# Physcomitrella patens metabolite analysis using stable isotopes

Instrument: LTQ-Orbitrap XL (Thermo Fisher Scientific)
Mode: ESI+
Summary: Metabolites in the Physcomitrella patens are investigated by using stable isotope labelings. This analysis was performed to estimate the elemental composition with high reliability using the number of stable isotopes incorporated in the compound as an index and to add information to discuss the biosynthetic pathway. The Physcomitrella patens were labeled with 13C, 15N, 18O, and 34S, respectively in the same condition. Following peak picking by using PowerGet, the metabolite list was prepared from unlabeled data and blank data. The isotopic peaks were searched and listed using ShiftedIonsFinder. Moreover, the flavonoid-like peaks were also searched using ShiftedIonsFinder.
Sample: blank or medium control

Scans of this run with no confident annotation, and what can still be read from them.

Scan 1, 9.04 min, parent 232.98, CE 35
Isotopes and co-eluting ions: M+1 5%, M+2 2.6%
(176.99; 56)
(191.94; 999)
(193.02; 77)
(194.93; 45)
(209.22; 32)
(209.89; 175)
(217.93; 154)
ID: Likely inorganic or metal-containing ion.

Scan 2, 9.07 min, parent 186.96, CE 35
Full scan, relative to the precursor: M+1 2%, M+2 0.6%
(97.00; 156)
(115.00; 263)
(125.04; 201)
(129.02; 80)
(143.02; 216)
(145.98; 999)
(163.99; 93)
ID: Likely inorganic or metal-containing ion. This scan alone may not settle the call.

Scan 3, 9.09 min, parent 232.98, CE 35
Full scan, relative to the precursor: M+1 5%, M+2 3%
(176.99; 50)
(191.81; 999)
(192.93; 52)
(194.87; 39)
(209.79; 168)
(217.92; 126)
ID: Likely inorganic or metal-containing ion. This scan alone may not settle the call.

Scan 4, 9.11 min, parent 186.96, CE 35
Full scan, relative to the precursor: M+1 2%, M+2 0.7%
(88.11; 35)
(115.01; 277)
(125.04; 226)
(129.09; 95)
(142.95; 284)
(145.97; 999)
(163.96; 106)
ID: Likely inorganic or metal-containing ion. This scan alone may not settle the call.

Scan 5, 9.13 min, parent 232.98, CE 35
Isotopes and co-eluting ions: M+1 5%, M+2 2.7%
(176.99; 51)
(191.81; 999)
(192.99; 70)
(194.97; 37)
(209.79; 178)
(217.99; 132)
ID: Likely inorganic or metal-containing ion. This scan alone may not settle the call.

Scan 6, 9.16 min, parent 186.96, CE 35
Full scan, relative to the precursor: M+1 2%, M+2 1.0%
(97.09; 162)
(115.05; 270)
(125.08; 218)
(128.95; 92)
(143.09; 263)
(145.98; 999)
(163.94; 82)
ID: Likely inorganic or metal-containing ion. This scan alone may not settle the call.

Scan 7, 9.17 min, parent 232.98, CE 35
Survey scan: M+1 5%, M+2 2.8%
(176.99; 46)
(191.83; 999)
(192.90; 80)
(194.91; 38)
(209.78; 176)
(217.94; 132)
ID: Likely inorganic or metal-containing ion. This scan alone may not settle the call.

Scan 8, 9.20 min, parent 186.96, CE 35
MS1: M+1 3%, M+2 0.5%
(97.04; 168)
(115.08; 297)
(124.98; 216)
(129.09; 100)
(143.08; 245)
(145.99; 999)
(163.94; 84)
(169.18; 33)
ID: Likely inorganic or metal-containing ion. This scan alone may not settle the call.

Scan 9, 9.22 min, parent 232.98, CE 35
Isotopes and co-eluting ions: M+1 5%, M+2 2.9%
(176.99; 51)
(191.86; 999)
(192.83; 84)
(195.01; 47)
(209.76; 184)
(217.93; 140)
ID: Likely inorganic or metal-containing ion.

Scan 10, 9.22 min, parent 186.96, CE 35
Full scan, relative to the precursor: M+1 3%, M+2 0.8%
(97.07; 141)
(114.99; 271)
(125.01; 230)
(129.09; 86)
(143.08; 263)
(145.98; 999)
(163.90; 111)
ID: Likely inorganic or metal-containing ion. This scan alone may not settle the call.

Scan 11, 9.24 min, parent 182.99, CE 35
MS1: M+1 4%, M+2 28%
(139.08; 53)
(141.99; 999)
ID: Likely inorganic or metal-containing ion. This scan alone may not settle the call.

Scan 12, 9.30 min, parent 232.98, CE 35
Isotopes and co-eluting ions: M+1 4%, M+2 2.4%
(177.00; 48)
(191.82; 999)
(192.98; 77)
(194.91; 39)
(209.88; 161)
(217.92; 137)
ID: Likely inorganic or metal-containing ion. This scan alone may not settle the call.

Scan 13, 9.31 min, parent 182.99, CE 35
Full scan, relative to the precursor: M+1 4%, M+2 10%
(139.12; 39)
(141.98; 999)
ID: Likely inorganic or metal-containing ion.

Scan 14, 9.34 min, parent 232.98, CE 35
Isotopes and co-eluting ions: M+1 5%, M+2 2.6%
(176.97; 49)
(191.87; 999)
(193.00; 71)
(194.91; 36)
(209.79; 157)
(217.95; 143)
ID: Likely inorganic or metal-containing ion. This scan alone may not settle the call.

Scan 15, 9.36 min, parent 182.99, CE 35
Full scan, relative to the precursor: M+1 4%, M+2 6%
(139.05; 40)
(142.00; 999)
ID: Likely inorganic or metal-containing ion. This scan alone may not settle the call.

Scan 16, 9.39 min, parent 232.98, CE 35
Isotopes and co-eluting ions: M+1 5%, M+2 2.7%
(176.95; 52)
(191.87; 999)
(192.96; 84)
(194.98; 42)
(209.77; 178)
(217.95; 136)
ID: Likely inorganic or metal-containing ion. This scan alone may not settle the call.

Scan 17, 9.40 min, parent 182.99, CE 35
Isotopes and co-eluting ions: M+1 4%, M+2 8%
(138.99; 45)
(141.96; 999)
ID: Likely inorganic or metal-containing ion.

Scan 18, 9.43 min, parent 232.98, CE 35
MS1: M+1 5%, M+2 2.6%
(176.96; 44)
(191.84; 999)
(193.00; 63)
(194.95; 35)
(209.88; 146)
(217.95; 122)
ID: Likely inorganic or metal-containing ion. This scan alone may not settle the call.

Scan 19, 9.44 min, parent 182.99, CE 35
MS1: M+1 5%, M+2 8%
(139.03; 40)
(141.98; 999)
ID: Likely inorganic or metal-containing ion.

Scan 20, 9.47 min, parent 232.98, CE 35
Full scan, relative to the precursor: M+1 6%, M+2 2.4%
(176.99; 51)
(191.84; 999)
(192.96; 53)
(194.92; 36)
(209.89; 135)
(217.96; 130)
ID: Likely inorganic or metal-containing ion. This scan alone may not settle the call.

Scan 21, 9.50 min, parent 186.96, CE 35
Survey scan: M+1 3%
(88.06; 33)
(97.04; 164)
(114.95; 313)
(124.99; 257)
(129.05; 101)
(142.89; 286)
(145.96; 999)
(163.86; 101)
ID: Likely inorganic or metal-containing ion. This scan alone may not settle the call.

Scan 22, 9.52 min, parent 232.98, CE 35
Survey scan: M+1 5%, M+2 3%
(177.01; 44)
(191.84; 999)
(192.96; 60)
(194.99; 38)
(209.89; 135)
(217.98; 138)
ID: Likely inorganic or metal-containing ion. This scan alone may not settle the call.

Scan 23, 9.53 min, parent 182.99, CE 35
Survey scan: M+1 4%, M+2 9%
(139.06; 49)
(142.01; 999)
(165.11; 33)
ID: Likely inorganic or metal-containing ion. This scan alone may not settle the call.

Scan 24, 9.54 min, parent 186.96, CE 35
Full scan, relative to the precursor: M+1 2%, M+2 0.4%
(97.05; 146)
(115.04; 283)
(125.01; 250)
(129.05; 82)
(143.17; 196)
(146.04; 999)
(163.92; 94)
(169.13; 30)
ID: Likely inorganic or metal-containing ion. This scan alone may not settle the call.

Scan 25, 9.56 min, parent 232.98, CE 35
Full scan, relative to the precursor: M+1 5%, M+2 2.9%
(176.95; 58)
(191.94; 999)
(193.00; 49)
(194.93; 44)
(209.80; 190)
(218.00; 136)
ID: Likely inorganic or metal-containing ion.

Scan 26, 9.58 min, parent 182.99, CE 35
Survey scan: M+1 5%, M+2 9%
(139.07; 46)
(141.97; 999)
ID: Likely inorganic or metal-containing ion. This scan alone may not settle the call.

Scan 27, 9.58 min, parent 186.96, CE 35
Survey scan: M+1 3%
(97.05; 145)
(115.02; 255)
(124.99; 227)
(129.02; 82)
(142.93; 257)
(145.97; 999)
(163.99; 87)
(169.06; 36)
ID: Likely inorganic or metal-containing ion. This scan alone may not settle the call.

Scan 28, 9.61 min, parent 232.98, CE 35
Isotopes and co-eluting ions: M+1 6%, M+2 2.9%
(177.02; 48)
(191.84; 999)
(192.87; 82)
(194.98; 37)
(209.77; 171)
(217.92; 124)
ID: Likely inorganic or metal-containing ion. This scan alone may not settle the call.

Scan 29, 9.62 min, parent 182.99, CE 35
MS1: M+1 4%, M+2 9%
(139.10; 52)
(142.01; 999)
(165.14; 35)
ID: Likely inorganic or metal-containing ion. This scan alone may not settle the call.

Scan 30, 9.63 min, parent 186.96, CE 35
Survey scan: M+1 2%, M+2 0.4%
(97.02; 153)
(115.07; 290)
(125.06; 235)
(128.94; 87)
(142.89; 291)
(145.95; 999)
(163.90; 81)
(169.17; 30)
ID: Likely inorganic or metal-containing ion. This scan alone may not settle the call.

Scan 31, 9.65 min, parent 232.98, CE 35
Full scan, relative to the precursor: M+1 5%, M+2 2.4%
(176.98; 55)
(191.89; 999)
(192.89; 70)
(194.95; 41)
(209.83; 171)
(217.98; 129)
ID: Likely inorganic or metal-containing ion. This scan alone may not settle the call.

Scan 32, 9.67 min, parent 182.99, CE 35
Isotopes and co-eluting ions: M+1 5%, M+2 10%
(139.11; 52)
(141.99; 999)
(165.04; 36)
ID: Likely inorganic or metal-containing ion. This scan alone may not settle the call.

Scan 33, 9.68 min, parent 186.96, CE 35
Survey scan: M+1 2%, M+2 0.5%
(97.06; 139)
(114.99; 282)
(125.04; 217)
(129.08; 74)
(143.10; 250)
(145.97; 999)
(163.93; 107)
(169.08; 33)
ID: Likely inorganic or metal-containing ion. This scan alone may not settle the call.

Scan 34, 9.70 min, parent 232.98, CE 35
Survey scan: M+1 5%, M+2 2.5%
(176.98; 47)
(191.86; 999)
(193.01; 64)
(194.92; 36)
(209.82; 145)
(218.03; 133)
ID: Likely inorganic or metal-containing ion. This scan alone may not settle the call.
